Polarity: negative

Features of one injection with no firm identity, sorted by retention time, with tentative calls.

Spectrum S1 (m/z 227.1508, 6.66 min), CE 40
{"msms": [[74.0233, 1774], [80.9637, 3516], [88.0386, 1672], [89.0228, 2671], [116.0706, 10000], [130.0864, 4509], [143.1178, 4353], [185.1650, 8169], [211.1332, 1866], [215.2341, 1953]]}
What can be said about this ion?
By mass alone: 116.0706 C5H10NO2-, 88.0386 C3H6NO2-, 74.0233 C2H4NO2-. Commonly read as 74.0233 (glycinate), though other structures fit.

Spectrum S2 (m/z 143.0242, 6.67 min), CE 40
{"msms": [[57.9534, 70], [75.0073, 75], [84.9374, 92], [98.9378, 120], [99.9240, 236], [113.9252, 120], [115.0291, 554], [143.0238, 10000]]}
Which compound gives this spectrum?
Likely formula C8H4N2O ([M-H]-, ion C8H3N2O-).

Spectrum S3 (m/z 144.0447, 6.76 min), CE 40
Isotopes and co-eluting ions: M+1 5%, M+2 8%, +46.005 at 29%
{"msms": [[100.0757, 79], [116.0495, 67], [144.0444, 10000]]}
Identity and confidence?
Ion formula probably C9H6NO-.

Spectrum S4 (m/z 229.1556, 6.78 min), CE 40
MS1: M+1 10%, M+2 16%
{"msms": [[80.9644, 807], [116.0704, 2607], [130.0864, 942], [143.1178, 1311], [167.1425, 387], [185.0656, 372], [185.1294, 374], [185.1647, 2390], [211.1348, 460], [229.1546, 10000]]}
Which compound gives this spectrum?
Candidate ion formulas, none certain: C11H21N2O3- (64% of fragment height). Top candidate: [M-H]- of C11H22N2O3. Under C11H21N2O3-: main product ions: 185.1647 C10H21N2O-, 185.1294 C9H17N2O2-, 143.1178 C7H15N2O-, 130.0864 C6H12NO2-, 116.0704 C5H10NO2-. Losses from the precursor: CO2 to 185.1647.

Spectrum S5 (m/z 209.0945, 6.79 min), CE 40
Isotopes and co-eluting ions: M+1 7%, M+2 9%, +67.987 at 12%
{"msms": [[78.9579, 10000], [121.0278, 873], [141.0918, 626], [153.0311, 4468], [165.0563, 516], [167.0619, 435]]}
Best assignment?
Candidate ion formulas, none certain: C8H18O4P- (62% of fragment height). Top candidate: [M-H]- of C8H19O4P. Under C8H18O4P-: main product ions: 153.0311 C4H10O4P-, 78.9579 O3P-. Losses from the precursor: C4H8 to 153.0311.

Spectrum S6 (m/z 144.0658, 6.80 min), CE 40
{"msms": [[100.0754, 10000, "C5H10NO-"], [116.0507, 4865]]}
Best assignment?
Ion formula probably C6H10NO3-. The spectrum may be mixed.

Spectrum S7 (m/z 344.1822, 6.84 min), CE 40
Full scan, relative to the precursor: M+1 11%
{"msms": [[88.0403, 925, "C3H6NO2-"], [100.9330, 1266], [116.0706, 6484, "C5H10NO2-"], [133.0150, 1147], [150.0413, 3206], [166.0862, 3186, "C9H12NO2-"], [171.1493, 1523, "C9H19N2O-"], [215.1380, 891, "C10H19N2O3-"], [326.1713, 2220, "C15H24N3O5-"], [344.1819, 10000, "C15H26N3O6- precursor"]]}
Best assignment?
Tentatively Glu-Val-Val, CC(C)C(NC(=O)C(NC(=O)C(N)CCC(=O)O)C(C)C)C(=O)O or a related isomer (C15H27N3O6, [M-H]-).
Possible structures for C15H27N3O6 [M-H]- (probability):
  Glu-Val-Val, CC(C)C(NC(=O)C(NC(=O)C(N)CCC(=O)O)C(C)C)C(=O)O, p=18%
  other, p=82%

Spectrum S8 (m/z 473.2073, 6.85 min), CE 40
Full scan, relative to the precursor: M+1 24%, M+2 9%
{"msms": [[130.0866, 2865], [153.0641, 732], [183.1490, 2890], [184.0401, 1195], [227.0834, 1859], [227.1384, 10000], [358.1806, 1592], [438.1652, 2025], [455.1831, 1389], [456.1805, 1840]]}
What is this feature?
Probably not a sample metabolite as such: magnesium adduct ion, MgC18H33N4O9-.

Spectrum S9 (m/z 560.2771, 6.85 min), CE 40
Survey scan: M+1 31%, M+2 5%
{"msms": [[73.0392, 1364, "C2H5N2O-"], [96.0076, 931, "C4H2NO2-"], [130.0862, 1992, "C6H12NO2-"], [183.1491, 1541, "C10H19N2O-"], [227.1391, 6060, "C11H19N2O3-"], [267.1816, 861], [472.2226, 758, "C20H34N5O6S-"], [516.2473, 4653, "C22H38N5O7S-"], [542.2432, 2761], [560.2687, 10000, "C24H42N5O8S- precursor"]]}
Best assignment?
Ion formula probably C24H42N5O8S-.

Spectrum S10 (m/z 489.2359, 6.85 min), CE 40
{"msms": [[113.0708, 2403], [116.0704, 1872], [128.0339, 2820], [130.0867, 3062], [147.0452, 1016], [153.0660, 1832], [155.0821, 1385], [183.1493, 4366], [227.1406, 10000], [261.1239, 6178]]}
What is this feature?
Candidate ion formulas, none certain: C22H38N2O8P- (100% of fragment height). By mass alone: 128.0339 C5H6NO3-, 116.0704 C5H10NO2-, 113.0708 C5H9N2O-. The spectrum may be mixed.

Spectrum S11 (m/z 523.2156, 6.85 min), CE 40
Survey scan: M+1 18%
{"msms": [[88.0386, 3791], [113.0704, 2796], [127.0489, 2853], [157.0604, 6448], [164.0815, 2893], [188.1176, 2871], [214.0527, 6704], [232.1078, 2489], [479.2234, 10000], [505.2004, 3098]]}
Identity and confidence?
Losses from the precursor: H2O to 505.2004, CO2 to 479.2234. By mass alone: 88.0386 C3H6NO2-.

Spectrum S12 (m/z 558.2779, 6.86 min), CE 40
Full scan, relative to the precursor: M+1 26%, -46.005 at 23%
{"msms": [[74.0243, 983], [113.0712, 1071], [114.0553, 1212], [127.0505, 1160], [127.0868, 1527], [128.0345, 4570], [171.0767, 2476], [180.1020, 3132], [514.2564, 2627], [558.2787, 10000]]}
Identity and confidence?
By mass alone: 128.0345 C5H6NO3-, 114.0553 C5H8NO2-, 113.0712 C5H9N2O-, 74.0243 C2H4NO2-. Commonly read as 74.0243 (glycinate), though other structures fit.

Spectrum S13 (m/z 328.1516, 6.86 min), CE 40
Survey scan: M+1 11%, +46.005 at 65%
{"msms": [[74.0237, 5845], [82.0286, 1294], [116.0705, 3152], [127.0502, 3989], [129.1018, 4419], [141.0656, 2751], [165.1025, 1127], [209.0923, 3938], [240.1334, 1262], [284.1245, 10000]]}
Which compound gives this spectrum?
Candidate ion formulas, none certain: C14H22N3O6- (100% of fragment height). By mass alone: 116.0705 C5H10NO2-, 74.0237 C2H4NO2-. Commonly read as 74.0237 (glycinate), though other structures fit.

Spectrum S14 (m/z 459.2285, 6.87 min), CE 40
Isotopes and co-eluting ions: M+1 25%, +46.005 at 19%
{"msms": [[73.0395, 400, "C2H5N2O-"], [114.0537, 438], [116.9261, 437], [127.0494, 653, "C5H7N2O2-"], [128.0340, 2317, "C5H6NO3-"], [130.0862, 1910, "C6H12NO2-"], [183.1495, 1846, "C10H19N2O-"], [227.1393, 4749, "C11H19N2O3-"], [415.2003, 1505, "C18H31N4O5S-"], [459.2241, 10000, "C20H35N4O6S- precursor"]]}
Best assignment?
Likely formula C20H36N4O6S ([M-H]-, ion C20H35N4O6S-). Class: Carboxylic acids and derivatives.

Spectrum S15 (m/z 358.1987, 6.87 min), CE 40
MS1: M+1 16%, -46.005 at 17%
{"msms": [[71.0121, 1467], [88.0394, 2322, "C3H6NO2-"], [115.0027, 1232, "C4H3O4-"], [116.0702, 1205, "C5H10NO2-"], [129.1018, 2910, "C6H13N2O-"], [130.0855, 2367, "C6H12NO2-"], [214.9901, 1859], [242.1862, 3328, "C12H24N3O2-"], [340.1853, 1677, "C16H26N3O5-"], [358.1962, 10000, "C16H28N3O6- precursor"]]}
Which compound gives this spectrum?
Ion formula probably C16H28N3O6-.

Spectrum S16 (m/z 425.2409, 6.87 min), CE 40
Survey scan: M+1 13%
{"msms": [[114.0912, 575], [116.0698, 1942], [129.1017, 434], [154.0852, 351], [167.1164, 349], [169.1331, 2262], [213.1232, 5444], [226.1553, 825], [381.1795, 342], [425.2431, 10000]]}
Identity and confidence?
Candidate ion formulas, none certain: C20H33N4O6- (86% of fragment height). By mass alone: 116.0698 C5H10NO2-.

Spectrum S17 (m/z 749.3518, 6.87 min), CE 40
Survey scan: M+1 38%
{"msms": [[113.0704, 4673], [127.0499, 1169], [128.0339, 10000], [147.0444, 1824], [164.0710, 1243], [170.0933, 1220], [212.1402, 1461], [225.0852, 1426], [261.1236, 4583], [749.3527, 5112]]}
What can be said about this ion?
By mass alone: 128.0339 C5H6NO3-.

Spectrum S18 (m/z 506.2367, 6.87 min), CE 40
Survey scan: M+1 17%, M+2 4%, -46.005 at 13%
{"msms": [[88.0390, 1453, "C3H6NO2-"], [127.0504, 1379, "C5H7N2O2-"], [164.0807, 742, "C8H10N3O-"], [166.0613, 2905, "C7H8N3O2-"], [167.0450, 583, "C7H7N2O3-"], [184.0716, 4395, "C7H10N3O3-"], [188.1185, 565, "C11H14N3-"], [216.0389, 992, "C10H6N3O3-"], [249.1359, 938, "C17H17N2-"], [506.2341, 10000, "C22H32N7O7- precursor"]]}
Best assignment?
Ion formula probably C22H32N7O7-.

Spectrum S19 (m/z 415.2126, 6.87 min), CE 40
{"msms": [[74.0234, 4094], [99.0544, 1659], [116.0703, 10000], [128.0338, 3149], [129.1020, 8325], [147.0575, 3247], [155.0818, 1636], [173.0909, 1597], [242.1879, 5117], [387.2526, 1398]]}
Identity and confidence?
By mass alone: 116.0703 C5H10NO2-, 74.0234 C2H4NO2-. Commonly read as 74.0234 (glycinate), though other structures fit.

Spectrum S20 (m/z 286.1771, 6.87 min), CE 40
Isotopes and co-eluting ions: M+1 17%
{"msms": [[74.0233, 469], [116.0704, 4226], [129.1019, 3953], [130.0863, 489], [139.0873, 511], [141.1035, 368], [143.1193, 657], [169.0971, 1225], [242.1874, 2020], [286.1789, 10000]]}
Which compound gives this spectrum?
By mass alone: 141.1035 C7H13N2O-, 139.0873 C7H11N2O-, 116.0704 C5H10NO2-, 74.0233 C2H4NO2-.

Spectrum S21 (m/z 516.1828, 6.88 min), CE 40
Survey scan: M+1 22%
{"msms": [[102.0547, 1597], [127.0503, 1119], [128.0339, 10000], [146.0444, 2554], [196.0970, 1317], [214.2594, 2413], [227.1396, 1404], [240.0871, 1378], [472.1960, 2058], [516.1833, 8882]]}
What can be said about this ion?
By mass alone: 102.0547 C4H8NO2-.

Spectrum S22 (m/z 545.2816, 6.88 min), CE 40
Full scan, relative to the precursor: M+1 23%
{"msms": [[116.0709, 2639, "C5H10NO2-"], [129.1022, 1637, "C6H13N2O-"], [169.1006, 910, "C13H13-"], [169.1339, 2783, "C9H17N2O-"], [213.1233, 7979, "C10H17N2O3-"], [226.1567, 1010, "C16H20N-"], [383.2288, 5542], [425.2399, 2964, "C20H33N4O6-"], [455.2521, 3005], [545.2776, 10000, "C24H41N4O10- precursor"]]}
What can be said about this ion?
Likely formula C24H42N4O10 ([M-H]-, ion C24H41N4O10-).

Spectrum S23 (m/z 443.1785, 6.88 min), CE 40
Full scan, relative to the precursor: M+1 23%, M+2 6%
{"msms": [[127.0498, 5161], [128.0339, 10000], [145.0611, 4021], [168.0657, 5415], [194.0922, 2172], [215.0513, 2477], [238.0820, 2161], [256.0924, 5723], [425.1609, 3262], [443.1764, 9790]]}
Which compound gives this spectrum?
Probably not a sample metabolite as such: magnesium adduct ion, MgC16H34NO9Cl-.

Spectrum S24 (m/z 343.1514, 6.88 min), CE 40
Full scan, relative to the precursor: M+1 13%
{"msms": [[116.0705, 8032, "C5H10NO2-"], [116.9273, 1166], [128.0334, 868, "C5H6NO3-"], [130.0856, 1260, "C6H12NO2-"], [154.0732, 1675], [171.1497, 1541, "C9H19N2O-"], [182.0821, 1851, "C9H12NO3-"], [197.1279, 1390, "C10H17N2O2-"], [299.0933, 972], [299.1610, 10000, "C14H23N2O5-"]]}
What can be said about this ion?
Ion formula probably C15H23N2O7-.

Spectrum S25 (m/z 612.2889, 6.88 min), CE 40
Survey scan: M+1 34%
{"msms": [[82.0280, 504], [127.0500, 590, "C5H7N2O2-"], [128.0341, 10000, "C5H6NO3-"], [130.0860, 798, "C6H12NO2-"], [180.1024, 453, "C10H14NO2-"], [197.1277, 1312, "C10H17N2O2-"], [241.1187, 1650, "C11H17N2O4-"], [370.1589, 560, "C16H24N3O7-"], [612.2885, 4368, "C27H42N5O11- precursor"]]}
Identity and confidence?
Likely formula C27H43N5O11 ([M-H]-, ion C27H42N5O11-). Class: Polypeptides.

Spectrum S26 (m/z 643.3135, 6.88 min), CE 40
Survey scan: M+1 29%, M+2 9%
{"msms": [[116.0703, 3721, "C5H10NO2-"], [127.0503, 1295, "C5H7N2O2-"], [128.0340, 1171, "C5H6NO3-"], [129.1022, 2588, "C6H13N2O-"], [145.0601, 1186, "C5H9N2O3-"], [173.0917, 1409, "C7H13N2O3-"], [242.1874, 2451, "C17H24N-"], [244.1106, 2913], [514.2703, 1488], [643.3127, 10000, "C28H47N6O9S- precursor"]]}
Identity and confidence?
Ion formula probably C28H47N6O9S-.
Possible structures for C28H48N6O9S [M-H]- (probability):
  CCC(C)C(NC(=O)C(CCSC)NC(=O)C1CCCN1C(=O)C(N)CCC(=O)O)C(=O)NCC(=O)NC(C(=O)O)C(C)C, p=11%
  other, p=89%

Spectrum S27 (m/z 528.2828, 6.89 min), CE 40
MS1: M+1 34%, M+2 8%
{"msms": [[73.0393, 690, "C2H5N2O-"], [113.0713, 1098, "C5H9N2O-"], [130.0861, 1514, "C6H12NO2-"], [170.0932, 964], [183.1492, 1450, "C10H19N2O-"], [200.1075, 591, "C13H14NO-"], [227.1397, 5352, "C11H19N2O3-"], [300.1344, 646], [313.1933, 377, "C24H25-"], [528.2816, 10000, "C27H38N5O6- precursor"]]}
Identity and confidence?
Tentatively CCC(C)C(NC(=O)C1CCCN1C(=O)C(Cc1ccccc1)NC(=O)C1CCCN1C(=O)CN)C(=O)O or a related isomer (C27H39N5O6, [M-H]-).
Possible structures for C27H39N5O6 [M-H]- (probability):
  CC(C)CC(NC(=O)C1CCCN1C(=O)C(Cc1ccccc1)NC(=O)C1CCCN1C(=O)CN)C(=O)O, p=16%
  CCC(C)C(NC(=O)C1CCCN1C(=O)C(Cc1ccccc1)NC(=O)C1CCCN1C(=O)CN)C(=O)O, p=8%
  other, p=76%

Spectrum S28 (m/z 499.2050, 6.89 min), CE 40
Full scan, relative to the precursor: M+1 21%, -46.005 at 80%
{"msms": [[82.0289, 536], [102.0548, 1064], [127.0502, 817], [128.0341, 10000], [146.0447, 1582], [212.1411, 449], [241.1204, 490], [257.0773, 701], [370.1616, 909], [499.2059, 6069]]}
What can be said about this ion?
Candidate ion formulas, none certain: C19H36N2O11P- (100% of fragment height). By mass alone: 128.0341 C5H6NO3-, 102.0548 C4H8NO2-, 82.0289 C4H4NO-.

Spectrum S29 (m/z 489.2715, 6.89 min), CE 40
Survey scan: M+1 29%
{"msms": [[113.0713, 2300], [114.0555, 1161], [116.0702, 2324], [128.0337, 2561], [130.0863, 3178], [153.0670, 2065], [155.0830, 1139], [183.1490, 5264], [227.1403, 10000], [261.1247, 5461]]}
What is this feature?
By mass alone: 116.0702 C5H10NO2-, 114.0555 C5H8NO2-, 113.0713 C5H9N2O-.

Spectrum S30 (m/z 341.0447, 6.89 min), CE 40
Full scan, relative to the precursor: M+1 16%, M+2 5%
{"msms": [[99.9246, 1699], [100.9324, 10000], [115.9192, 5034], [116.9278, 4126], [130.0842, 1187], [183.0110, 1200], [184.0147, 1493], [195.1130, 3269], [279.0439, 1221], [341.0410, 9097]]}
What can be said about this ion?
Not annotated.

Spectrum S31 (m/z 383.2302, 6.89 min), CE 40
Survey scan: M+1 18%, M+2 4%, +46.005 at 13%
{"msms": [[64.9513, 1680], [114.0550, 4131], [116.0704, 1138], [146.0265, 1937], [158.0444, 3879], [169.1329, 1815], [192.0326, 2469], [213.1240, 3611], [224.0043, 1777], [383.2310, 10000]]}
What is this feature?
By mass alone: 116.0704 C5H10NO2-, 114.0550 C5H8NO2-.

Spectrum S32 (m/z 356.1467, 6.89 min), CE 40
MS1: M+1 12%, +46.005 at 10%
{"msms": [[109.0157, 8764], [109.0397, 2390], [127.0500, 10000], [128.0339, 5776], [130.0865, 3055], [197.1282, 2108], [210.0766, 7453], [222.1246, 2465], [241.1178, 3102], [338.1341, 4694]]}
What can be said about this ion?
Candidate ion formulas, none certain: C15H22N3O7- (97% of fragment height). Losses from the precursor: H2O to 338.1341. By mass alone: 128.0339 C5H6NO3-.

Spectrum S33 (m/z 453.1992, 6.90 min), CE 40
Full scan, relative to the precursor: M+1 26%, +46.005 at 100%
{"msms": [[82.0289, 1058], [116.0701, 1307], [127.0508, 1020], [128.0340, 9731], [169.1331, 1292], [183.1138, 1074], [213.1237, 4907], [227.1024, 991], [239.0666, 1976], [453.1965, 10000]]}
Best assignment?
Probably not a sample metabolite as such: magnesium adduct ion, MgC18H36NO8Cl-.

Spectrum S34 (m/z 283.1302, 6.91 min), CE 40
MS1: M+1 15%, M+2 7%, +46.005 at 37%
{"msms": [[70.0286, 512, "C3H4NO-"], [80.9640, 1130], [126.0551, 594, "C6H8NO2-"], [130.0861, 4248, "C6H12NO2-"], [142.0655, 1361, "C10H8N-"], [182.1182, 574, "C10H16NO2-"], [211.1453, 2068], [214.7824, 1171], [222.0223, 1298], [283.1295, 10000, "C13H19N2O5- precursor"]]}
Best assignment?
Ion formula probably C13H19N2O5-.
